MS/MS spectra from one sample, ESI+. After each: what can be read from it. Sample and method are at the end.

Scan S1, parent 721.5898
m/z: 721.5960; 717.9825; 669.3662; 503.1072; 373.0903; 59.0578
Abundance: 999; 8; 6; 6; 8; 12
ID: Tentative composition C51H77O2+. A better scan would help confirm this. It comes off at 207 s.

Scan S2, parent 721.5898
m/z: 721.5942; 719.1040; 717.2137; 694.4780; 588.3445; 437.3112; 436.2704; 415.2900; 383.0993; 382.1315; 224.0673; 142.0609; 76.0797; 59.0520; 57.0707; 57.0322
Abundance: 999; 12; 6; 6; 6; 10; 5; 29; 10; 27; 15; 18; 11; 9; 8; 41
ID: Tentative composition C51H77O2+. A better scan would help confirm this. It comes off at 207 s.

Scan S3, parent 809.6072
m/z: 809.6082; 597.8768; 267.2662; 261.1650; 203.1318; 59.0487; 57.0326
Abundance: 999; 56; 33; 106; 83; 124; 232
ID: Small ions: 59.0487 C3H7O+, 57.0326 C3H5O+. It comes off at 207 s.

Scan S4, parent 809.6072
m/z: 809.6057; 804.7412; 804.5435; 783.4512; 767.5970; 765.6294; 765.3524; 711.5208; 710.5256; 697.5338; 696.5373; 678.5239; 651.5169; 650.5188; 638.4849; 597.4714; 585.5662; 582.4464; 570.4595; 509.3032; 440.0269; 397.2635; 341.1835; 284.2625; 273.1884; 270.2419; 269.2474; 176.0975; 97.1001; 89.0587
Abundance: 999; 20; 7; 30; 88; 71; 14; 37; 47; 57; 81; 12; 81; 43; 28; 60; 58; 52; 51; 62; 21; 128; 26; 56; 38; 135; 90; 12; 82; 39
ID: Neutral losses: C2H2O to 767.5970. Small ions: 97.1001 C7H13+, 89.0587 C4H9O2+. It comes off at 208 s.

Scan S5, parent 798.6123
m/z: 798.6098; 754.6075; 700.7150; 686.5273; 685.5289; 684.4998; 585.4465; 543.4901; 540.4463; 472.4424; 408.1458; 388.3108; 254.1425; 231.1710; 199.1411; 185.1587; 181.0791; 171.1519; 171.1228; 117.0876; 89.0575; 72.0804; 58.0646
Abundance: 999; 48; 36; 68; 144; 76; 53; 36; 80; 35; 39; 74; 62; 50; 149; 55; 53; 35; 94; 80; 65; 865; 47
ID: Small ions: 72.0804 C4H10N+, 58.0646 C3H8N+. It comes off at 211 s.

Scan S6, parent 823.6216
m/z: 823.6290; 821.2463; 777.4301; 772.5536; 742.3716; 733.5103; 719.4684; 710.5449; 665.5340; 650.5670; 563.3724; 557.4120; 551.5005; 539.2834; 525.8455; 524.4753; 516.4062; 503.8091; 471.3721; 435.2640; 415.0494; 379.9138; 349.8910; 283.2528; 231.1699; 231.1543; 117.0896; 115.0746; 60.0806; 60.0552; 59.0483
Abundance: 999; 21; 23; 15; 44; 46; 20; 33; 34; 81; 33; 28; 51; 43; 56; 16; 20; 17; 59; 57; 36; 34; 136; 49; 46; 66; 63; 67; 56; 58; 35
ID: Small ions: 60.0806 C3H10N+, 59.0483 C3H7O+. It comes off at 213 s.

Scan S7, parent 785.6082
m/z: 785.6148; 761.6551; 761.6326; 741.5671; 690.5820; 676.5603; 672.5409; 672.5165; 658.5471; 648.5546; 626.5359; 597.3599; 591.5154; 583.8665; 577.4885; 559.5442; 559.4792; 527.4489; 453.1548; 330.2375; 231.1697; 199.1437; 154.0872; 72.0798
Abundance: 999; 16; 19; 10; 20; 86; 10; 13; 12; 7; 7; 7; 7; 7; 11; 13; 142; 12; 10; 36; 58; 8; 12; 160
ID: Small ions: 154.0872 C8H12NO2+, 72.0798 C4H10N+. It comes off at 214 s.

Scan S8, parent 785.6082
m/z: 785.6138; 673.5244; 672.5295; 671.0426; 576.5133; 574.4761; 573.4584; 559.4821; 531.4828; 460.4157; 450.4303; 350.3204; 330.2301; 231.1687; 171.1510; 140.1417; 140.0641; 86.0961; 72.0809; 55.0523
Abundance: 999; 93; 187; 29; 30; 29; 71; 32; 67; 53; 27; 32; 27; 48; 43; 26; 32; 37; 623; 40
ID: Small ions: 86.0961 C5H12N+, 72.0809 C4H10N+. It comes off at 214 s.

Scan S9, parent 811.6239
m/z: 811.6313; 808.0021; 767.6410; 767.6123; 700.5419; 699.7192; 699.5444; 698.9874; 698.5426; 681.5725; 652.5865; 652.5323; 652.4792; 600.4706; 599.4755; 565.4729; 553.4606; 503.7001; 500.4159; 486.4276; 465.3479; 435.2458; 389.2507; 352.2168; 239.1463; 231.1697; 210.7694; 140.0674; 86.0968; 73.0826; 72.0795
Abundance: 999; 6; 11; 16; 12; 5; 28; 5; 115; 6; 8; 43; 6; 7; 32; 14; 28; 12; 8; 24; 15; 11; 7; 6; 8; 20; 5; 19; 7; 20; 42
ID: Small ions: 86.0968 C5H12N+, 72.0795 C4H10N+. It comes off at 216 s.

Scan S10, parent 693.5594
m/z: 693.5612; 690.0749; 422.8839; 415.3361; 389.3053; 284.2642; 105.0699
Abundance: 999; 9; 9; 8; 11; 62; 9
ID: Tentative composition C40H78NaO7+. A better scan would help confirm this. It comes off at 218 s.

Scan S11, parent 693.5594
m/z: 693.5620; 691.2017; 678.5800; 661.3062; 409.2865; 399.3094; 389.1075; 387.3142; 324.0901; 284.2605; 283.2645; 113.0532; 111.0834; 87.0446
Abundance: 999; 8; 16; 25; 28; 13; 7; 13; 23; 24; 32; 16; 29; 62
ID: Tentative composition C40H78NaO7+. A better scan would help confirm this. It comes off at 218 s.

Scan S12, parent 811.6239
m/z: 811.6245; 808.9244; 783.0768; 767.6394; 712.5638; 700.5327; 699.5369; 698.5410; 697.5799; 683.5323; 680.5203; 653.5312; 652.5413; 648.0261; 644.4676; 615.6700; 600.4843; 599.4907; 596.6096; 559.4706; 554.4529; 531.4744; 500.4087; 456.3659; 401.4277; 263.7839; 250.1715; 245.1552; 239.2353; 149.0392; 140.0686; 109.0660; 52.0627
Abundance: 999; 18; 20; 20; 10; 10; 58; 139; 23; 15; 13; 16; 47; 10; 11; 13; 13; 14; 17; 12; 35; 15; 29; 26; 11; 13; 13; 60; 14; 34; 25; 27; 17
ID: Neutral losses: CO2 to 767.6394. Small ions: 109.0660 C7H9O+. It comes off at 219 s.

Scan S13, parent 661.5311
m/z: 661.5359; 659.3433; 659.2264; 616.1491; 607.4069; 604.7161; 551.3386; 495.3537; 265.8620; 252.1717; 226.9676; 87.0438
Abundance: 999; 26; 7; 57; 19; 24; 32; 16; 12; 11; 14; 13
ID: Tentative composition C39H74NaO6+. A better scan would help confirm this. It comes off at 220 s.

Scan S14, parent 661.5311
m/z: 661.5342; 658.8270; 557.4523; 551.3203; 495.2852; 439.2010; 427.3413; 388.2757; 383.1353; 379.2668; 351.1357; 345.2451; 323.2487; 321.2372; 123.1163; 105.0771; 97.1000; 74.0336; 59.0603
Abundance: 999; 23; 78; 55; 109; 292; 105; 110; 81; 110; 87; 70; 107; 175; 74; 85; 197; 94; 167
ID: Tentative composition C39H74NaO6+. A better scan would help confirm this. It comes off at 220 s.

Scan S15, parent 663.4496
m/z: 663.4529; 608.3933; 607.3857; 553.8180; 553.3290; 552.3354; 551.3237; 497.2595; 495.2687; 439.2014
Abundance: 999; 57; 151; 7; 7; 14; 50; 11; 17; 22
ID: [M+H]+ of C42H63O4P, probably Tris(2,4-di-tert-butylphenyl)phosphate, CC(C)(C)c1ccc(OP(=O)(Oc2ccc(C(C)(C)C)cc2C(C)(C)C)Oc2ccc(C(C)(C)C)cc2C(C)(C)C)c(C(C)(C)C)c1. Class: Organic phosphoric acids and derivatives. It comes off at 227 s.
Peaks: 439.2014 C26H32O4P+; 495.2687 C30H40O4P+; 551.3237 C34H48O4P+; 607.3857 C38H56O4P+ (C4H8 lost); 663.4529 C42H64O4P+ precursor
Structure candidates for C42H63O4P [M+H]+, most likely first: Tris(2,4-di-tert-butylphenyl)phosphate, CC(C)(C)c1ccc(OP(=O)(Oc2ccc(C(C)(C)C)cc2C(C)(C)C)Oc2ccc(C(C)(C)C)cc2C(C)(C)C)c(C(C)(C)C)c1, p=0.88; something else, p=0.12

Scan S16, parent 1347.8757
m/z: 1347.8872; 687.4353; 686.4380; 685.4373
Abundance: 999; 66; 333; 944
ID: The ion is C84H126NaO8P2+. This ion alone may not settle the call. Much of the strong signal is not assigned to this ion. It comes off at 227 s.

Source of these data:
Organism or sample type: Antarctic bacteria
Acquired on: Agilent QTOF
Study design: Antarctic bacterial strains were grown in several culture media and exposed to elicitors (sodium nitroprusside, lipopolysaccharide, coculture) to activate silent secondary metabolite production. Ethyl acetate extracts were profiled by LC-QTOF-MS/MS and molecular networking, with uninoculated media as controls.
This injection: medium: M2; treatment: sodium nitroprusside (SNP)
Study: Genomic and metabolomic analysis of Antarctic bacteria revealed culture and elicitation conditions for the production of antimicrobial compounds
